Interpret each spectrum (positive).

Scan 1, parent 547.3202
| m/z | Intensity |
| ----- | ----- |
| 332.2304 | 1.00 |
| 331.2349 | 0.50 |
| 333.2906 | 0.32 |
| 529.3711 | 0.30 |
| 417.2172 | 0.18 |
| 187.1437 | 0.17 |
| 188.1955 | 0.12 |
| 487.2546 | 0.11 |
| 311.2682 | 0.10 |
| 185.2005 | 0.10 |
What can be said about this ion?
Tentative formulas, best first: C26H47N2O10+ (62% of fragment height). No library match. Retention 2.6 min.

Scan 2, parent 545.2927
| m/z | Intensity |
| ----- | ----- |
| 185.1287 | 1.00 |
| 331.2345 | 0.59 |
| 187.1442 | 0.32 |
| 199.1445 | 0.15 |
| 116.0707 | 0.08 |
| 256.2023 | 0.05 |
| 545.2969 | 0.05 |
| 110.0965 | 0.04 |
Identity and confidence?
Small ions: 116.0707 C5H10NO2+. No formula scored well. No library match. Retention 2.7 min.

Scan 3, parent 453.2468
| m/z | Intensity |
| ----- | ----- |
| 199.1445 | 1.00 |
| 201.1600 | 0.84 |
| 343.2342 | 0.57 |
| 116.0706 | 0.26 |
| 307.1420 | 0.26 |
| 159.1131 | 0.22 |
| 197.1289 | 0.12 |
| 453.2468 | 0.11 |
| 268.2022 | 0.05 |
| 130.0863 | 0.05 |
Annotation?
Small ions: 159.1131 C7H15N2O2+, 116.0706 C5H10NO2+. No formula scored well. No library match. Retention 2.7 min.

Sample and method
Source: Homo sapiens
MS platform: LTQ Orbitrap Velos
Preparation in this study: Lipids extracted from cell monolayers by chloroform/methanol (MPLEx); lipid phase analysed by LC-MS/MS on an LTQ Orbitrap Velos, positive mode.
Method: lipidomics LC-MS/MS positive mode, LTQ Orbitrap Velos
Material: hepatocarcinoma cell line cells
Treatment: Ebola virus infection
Extract: chloroform/methanol lipid phase (MPLEx)
Time: 8 h
Study: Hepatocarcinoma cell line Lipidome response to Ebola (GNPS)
Keywords: omics, lipidomics, Ebola
